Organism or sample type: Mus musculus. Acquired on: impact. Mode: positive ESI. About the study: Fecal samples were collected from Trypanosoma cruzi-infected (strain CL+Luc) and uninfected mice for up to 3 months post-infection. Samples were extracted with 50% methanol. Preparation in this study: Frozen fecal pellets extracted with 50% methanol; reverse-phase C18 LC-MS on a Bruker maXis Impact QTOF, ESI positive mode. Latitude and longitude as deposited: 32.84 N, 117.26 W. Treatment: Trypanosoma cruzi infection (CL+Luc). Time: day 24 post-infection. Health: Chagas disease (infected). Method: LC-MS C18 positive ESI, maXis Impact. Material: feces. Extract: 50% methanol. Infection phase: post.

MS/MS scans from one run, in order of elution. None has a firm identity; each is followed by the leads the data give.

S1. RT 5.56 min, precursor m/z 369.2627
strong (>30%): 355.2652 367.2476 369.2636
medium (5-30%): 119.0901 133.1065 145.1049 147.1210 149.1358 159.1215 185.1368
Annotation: Best ion formula, uncertain: C21H37O5+. Another ion of the same compound would help confirm this.

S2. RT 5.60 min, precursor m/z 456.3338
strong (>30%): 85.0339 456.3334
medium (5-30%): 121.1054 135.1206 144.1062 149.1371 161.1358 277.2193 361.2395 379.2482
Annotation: Best ion formula, uncertain: C25H46NO6+. A better scan would help confirm this.

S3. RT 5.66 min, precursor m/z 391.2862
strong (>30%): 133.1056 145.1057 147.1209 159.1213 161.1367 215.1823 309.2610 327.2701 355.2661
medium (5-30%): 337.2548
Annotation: Composition C24H39O4+; not identified further. A better scan would help confirm this. Much of the strong signal is not assigned to this ion.

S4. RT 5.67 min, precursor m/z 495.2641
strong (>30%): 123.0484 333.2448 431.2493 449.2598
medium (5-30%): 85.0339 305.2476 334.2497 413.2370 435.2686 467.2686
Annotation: Mass differences fit CO to 467.2686, CH2O2 to 449.2598, CH2O2 + H2O to 431.2493. No formula scored well. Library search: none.

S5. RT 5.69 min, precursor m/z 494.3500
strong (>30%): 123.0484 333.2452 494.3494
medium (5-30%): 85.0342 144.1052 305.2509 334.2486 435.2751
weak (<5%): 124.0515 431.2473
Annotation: Best ion formula, uncertain: C28H48NO6+. A better scan would help confirm this.

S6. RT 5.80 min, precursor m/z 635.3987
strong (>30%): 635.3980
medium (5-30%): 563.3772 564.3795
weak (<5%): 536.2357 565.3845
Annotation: Ion C30H60NaO12+, likely [M+Na]+ of C30H60O12; structure open. Another ion of the same compound would help confirm this.

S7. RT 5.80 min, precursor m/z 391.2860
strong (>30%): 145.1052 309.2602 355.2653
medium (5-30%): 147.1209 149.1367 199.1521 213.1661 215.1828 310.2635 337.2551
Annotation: Ion C24H39O4+, likely [M+H]+ of C24H38O4; structure open. A better scan would help confirm this.
Fragment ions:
213.1661 C16H21+ (C8H18O4 lost)
215.1828 C16H23+ (C8H16O4 lost)
309.2602 C23H33+ (CH6O4 lost)
337.2551 C24H33O+ (3 H2O lost)
355.2653 C24H35O2+ (2 H2O lost)

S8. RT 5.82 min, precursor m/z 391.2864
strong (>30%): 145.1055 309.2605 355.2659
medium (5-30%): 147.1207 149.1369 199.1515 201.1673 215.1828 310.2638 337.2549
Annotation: Composition C24H39O4+; not identified further. A better scan would help confirm this.

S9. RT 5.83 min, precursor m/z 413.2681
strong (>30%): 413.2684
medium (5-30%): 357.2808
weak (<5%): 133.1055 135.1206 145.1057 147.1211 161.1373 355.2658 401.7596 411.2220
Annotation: Ion C24H38NaO4+, likely [M+Na]+ of C24H38O4; structure open.

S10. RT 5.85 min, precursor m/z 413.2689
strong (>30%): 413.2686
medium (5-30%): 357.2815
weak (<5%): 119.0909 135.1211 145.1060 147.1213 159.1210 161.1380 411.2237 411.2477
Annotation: Ion C24H38NaO4+, likely [M+Na]+ of C24H38O4; structure open.

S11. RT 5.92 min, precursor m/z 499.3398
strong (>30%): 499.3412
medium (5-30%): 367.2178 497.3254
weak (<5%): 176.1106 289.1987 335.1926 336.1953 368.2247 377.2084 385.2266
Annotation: Best ion formula, uncertain: C29H48NaO5+. A better scan would help confirm this.

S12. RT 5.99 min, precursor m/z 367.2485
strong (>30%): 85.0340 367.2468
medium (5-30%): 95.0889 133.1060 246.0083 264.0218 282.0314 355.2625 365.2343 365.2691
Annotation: Best ion formula, uncertain: C21H35O5+. A better scan would help confirm this.

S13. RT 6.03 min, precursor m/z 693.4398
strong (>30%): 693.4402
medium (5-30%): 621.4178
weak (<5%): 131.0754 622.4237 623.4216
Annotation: Best ion formula, uncertain: C33H66NaO13+. Another ion of the same compound would help confirm this.
Fragment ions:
621.4178 C30H62NaO11+ (C3H4O2 lost)
693.4402 precursor

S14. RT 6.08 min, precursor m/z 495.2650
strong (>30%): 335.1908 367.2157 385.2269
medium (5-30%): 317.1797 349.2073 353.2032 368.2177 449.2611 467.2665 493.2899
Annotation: Mass differences fit CH2O2 to 449.2611, C6H10O4 to 349.2073. Formula candidates: C24H39N4O5S+, score 0.13. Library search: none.

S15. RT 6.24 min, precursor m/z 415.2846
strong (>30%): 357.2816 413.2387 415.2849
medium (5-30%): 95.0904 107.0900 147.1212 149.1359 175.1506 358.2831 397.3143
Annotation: Composition C24H40NaO4+; not identified further. A better scan would help confirm this. Much of the strong signal is not assigned to this ion.
